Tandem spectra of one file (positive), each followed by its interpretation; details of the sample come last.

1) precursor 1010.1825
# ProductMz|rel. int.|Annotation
575.068|5|C25H19O16+
411.034|16|C20H11O10+
393.024|4|
385.056|4|C19H13O9+
383.040|2|
381.023|2|
369.024|3|
367.048|3|
365.030|2|
355.045|1|
345.024|100|C16H9O9+
343.008|1|
341.029|2|
339.013|1|
331.011|2|
328.992|2|
327.014|7|
321.023|2|
317.028|2|
315.014|7|
303.014|12|
301.034|8|C15H9O7+
299.018|3|
289.033|2|
277.034|47|C13H9O7+
273.039|1|
255.050|21|C11H11O7+
153.018|46|C7H5O4+
Interpretation: Best ion formula, uncertain: C45H40NO26+. Another ion of the same compound would help confirm this. Estimated probability 0.58. Elutes at 4.7 min.

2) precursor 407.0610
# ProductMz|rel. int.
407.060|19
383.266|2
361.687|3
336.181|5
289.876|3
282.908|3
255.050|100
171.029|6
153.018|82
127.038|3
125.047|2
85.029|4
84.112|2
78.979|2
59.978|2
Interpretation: Candidate ion formulas, none certain: C18H15O11+, score 0.92. If C18H15O11+: fragments: 255.050 C11H11O7+, 171.029 C7H7O5+, 153.018 C7H5O4+, 85.029 C4H5O2+. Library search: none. Elutes at 4.8 min.

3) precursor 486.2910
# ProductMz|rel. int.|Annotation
264.243|3|
216.040|4|
203.965|4|
165.850|4|
147.138|18|C8H19O2+
133.050|12|C5H9O4+
129.128|100|C8H17O+
115.039|20|C5H7O3+
111.117|60|C8H15+
97.029|6|C5H5O2+
87.045|5|C4H7O2+
69.071|34|C5H9+
Interpretation: Likely formula C21H40O11 ([M+NH4]+, ion C21H44NO11+). Estimated probability 0.85. Elutes at 4.4 min.

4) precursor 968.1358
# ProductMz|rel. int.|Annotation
932.240|2|
906.506|2|
892.476|3|
747.018|4|C26H19O26+
698.027|3|
626.690|2|
601.983|2|
575.069|3|
551.327|2|
411.032|12|
393.024|4|
381.023|3|
369.024|6|
345.024|100|C16H9O9+
335.041|3|
327.013|6|
317.029|4|
315.014|5|
303.014|15|
301.035|11|C15H9O7+
299.018|3|
286.910|2|
277.034|39|C13H9O7+
259.021|2|
255.050|21|C11H11O7+
249.945|2|
215.817|2|
153.018|48|C7H5O4+
Interpretation: Best ion formula, uncertain: C42H34NO26+. Another ion of the same compound would help confirm this. Estimated probability 0.90. Elutes at 3.8 min.

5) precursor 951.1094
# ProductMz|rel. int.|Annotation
934.829|7|
745.785|9|
654.676|8|
452.043|7|
448.377|7|
411.034|22|C20H11O10+
369.024|8|
359.658|6|
345.024|100|C16H9O9+
336.137|10|
336.102|12|
327.014|8|
315.013|12|
303.014|32|
279.175|7|
277.034|67|C13H9O7+
258.997|6|
256.161|6|
255.050|21|C11H11O7+
153.018|78|C7H5O4+
Interpretation: Best ion formula, uncertain: C42H31O26+. Estimated probability 0.63. Elutes at 3.8 min.
Possible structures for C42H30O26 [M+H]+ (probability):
13% COC(=O)c1cc(O)c(O)c(O)c1C1c2c(O)c(O)c(O)c3c2C(=O)OC1C(C1OC(=O)c2cc(O)c(O)c(O)c2-c2c(cc(O)c(O)c2O)C(=O)OCC1O)OC(=O)c1cc(O)c(O)c(O)c1-3
87% something else

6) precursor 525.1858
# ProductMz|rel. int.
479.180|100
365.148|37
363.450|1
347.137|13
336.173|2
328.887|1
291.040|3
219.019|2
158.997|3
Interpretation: Mass differences fit CH2O2 to 479.180. Candidate ion formulas, none certain: C27H29N2O9+, score 0.56; C23H35NaO10P+, score 0.26. The first would be C27H28N2O9 as [M+H]+. If C27H29N2O9+: fragments: 479.180 C26H27N2O7+, 365.148 C21H21N2O4+. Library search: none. Elutes at 4.4 min.

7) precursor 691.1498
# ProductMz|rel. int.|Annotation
447.057|4|
429.047|2|
414.691|2|
411.035|2|
385.055|9|C19H13O9+
369.024|2|
367.046|4|
355.046|2|
345.024|100|C16H9O9+
343.046|3|
327.015|4|
319.046|2|
317.029|3|
315.015|5|
305.030|2|
303.014|6|
301.033|10|C15H9O7+
299.020|6|
289.034|8|C14H9O7+
273.037|2|
255.051|6|C11H11O7+
153.018|64|C7H5O4+
107.127|1|
99.942|2|
52.984|1|
Interpretation: Best ion formula, uncertain: C31H31O18+. This scan alone may not settle the call. Estimated probability 0.78. Elutes at 4.7 min.

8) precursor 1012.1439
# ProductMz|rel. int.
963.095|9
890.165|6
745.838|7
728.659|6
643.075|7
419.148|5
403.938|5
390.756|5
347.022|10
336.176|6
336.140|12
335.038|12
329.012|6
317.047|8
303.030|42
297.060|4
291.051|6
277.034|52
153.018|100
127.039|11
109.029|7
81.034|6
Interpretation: Small ions: 109.029 C6H5O2+, 81.034 C5H5O+. Formula: undetermined. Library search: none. Elutes at 4.4 min.

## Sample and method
Organism: Medinilla magnifica
Acquired on: Orbitrap Fusion
Study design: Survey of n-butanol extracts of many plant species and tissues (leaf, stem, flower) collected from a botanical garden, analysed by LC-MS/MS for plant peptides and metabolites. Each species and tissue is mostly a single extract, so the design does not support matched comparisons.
Setting: botanical garden, adult live plants
Material: leaf
Data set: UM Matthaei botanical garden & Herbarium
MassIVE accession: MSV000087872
